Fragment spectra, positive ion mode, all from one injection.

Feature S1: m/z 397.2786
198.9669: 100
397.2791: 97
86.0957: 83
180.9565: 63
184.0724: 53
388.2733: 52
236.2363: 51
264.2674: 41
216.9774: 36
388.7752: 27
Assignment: By mass alone: 86.0957 C5H12N+. RT 1047 s.

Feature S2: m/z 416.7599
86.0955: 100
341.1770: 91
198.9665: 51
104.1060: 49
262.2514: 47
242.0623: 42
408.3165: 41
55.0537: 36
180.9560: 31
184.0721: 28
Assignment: By mass alone: 104.1060 C5H14NO+, 86.0955 C5H12N+, 55.0537 C4H7+. Commonly read as 104.1060 (choline), though other structures fit. RT 1047 s.

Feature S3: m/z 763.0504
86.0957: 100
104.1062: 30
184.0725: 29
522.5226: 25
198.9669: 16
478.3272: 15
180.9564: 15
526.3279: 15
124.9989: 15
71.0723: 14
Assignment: By mass alone: 104.1062 C5H14NO+, 86.0957 C5H12N+. Commonly read as 104.1062 (choline), though other structures fit. RT 1047 s.

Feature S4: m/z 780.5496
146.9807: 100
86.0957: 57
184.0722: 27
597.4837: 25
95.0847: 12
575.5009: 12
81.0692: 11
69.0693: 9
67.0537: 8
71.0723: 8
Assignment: C42H80NNaO8P+; most likely C42H80NO8P as [M+Na]+. No structure assigned. Class: Glycerophospholipids. Estimated probability 0.81. RT 1048 s.

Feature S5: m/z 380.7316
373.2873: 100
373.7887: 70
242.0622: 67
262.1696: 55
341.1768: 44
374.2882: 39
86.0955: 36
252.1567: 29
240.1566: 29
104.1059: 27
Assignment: By mass alone: 104.1059 C5H14NO+, 86.0955 C5H12N+. Commonly read as 104.1059 (choline), though other structures fit. RT 1048 s.

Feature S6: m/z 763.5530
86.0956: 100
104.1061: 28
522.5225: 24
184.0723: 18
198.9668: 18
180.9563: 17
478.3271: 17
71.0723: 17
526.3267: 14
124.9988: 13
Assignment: By mass alone: 104.1061 C5H14NO+, 86.0956 C5H12N+. Commonly read as 104.1061 (choline), though other structures fit. RT 1048 s.

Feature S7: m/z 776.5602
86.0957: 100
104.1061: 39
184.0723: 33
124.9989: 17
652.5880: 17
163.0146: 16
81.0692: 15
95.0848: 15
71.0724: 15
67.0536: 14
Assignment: By mass alone: 104.1061 C5H14NO+, 95.0848 C7H11+, 86.0957 C5H12N+, 81.0692 C6H9+, 67.0536 C5H7+. Commonly read as 104.1061 (choline), though other structures fit. RT 1048 s.

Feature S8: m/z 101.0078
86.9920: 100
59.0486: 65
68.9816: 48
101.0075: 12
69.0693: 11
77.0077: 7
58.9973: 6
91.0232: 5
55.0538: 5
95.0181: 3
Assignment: Probably not a sample metabolite as such: magnesium adduct ion, MgC2H5O3+. Estimated probability 0.97. RT 1049 s.

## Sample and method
Sample origin: Homo sapiens
MS platform: Orbitrap Fusion Lumos
Study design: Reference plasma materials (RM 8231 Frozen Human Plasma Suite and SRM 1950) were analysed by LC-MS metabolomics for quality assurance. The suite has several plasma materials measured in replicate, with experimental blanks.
Sample metadata: material: plasma (NIST RM 8231 suite); extract: cold ethanol protein precipitation; method: C18 HSS T3, positive mode; group: suite 1 material A
Study: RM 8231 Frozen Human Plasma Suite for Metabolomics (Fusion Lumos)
